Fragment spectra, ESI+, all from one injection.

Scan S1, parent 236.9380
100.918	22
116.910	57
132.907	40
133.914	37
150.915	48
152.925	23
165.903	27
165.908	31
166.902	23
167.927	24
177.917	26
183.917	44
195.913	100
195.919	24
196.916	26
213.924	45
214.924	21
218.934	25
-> Reads as inorganic or metal-containing ion.

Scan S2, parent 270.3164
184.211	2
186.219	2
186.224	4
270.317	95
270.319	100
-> Composition C18H40N+; not identified further. A better scan would help confirm this.

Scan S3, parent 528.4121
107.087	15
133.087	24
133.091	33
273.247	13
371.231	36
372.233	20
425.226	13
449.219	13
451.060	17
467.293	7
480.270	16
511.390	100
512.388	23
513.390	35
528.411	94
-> Tentative composition C26H58NO9+. A better scan would help confirm this.

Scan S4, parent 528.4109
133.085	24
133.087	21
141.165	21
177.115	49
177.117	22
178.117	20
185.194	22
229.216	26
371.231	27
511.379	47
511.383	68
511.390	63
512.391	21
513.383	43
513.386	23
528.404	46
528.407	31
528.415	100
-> Tentative composition C26H58NO9+.

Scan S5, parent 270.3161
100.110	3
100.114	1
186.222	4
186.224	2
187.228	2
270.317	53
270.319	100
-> Tentative composition C18H40N+.

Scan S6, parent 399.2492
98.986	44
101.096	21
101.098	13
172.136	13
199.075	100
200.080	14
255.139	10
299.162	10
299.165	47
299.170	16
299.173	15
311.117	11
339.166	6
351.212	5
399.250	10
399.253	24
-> Tentative composition C18H40O7P+.

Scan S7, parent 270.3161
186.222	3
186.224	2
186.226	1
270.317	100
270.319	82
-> Composition C18H40N+; not identified further.

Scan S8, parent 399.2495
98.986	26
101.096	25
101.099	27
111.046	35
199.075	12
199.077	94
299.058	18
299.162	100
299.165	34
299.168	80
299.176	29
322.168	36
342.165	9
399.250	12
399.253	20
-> [M+H]+ of C18H39O7P: Tri(butoxyethyl)phosphate, CCCCOCCOP(=O)(OCCOCCCC)OCCOCCCC, or an isomer much like it. Some main peaks are unassigned, so the spectrum may be mixed.

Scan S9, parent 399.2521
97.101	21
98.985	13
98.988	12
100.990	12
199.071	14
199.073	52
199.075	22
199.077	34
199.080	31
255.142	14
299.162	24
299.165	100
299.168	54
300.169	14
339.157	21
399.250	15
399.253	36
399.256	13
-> Tentative composition C18H40O7P+. Some main peaks are unassigned, so the spectrum may be mixed.

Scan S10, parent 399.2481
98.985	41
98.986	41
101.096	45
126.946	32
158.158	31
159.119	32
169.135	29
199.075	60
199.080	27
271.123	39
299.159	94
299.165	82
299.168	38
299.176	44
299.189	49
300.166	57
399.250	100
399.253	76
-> Tentatively Tri(butoxyethyl)phosphate, CCCCOCCOP(=O)(OCCOCCCC)OCCOCCCC (C18H39O7P, [M+H]+).

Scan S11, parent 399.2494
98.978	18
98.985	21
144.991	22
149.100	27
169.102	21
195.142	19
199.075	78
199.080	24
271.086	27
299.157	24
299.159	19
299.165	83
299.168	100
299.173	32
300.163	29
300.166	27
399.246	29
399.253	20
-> Tentative composition C18H40O7P+. Some main peaks are unassigned, so the spectrum may be mixed.

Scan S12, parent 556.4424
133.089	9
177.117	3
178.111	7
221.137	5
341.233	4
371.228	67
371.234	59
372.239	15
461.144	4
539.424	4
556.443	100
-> [M+NH4]+ of C28H58O9; probably Octaethylene glycol monododecyl ether, CCCCCCCCCCCCOCCOCCOCCOCCOCCOCCOCCOCCO or a near isomer.
Candidates for C28H58O9 [M+NH4]+, with the chance of each: Octaethylene glycol monododecyl ether, CCCCCCCCCCCCOCCOCCOCCOCCOCCOCCOCCOCCO (74%); not listed (26%)
Fragment ions: 221.137 C10H21O5+; 371.228 C16H35O9+; 556.443 C28H62NO9+ precursor

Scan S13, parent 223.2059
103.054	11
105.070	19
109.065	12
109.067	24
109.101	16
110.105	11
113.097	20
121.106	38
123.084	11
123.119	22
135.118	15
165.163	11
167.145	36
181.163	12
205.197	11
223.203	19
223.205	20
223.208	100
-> Tentative composition C15H27O+.

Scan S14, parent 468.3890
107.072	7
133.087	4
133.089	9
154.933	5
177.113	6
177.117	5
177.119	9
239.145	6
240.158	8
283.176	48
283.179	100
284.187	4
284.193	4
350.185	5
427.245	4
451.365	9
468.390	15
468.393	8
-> Ion C24H54NO7+, likely [M+NH4]+ of C24H50O7; structure open. Some main peaks are unassigned, so the spectrum may be mixed.

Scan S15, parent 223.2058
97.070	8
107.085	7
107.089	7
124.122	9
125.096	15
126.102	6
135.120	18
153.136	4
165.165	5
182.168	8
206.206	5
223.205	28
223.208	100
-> Tentative composition C15H27O+. A better scan would help confirm this.

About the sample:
Listed for the study as a whole: Penicillium atramentosum, Vibrio cholerae O1 biovar El Tor
MS platform: timsTOF fleX
Preparation in this study: LC-TIMS-MS/MS and MALDI-TIMS-qTOF imaging on a timsTOF fleX; samples at 1 mg/mL in methanol.
Method: timsTOF fleX
Project: TIMSCONVERT Raw Data LC-TIMS-MS/MS MALDI-TIMS-qTOF-DD MAALDI-TIMS-qTOF-IMS
Tags: timsconvert, penicillium, vibrio cholerae
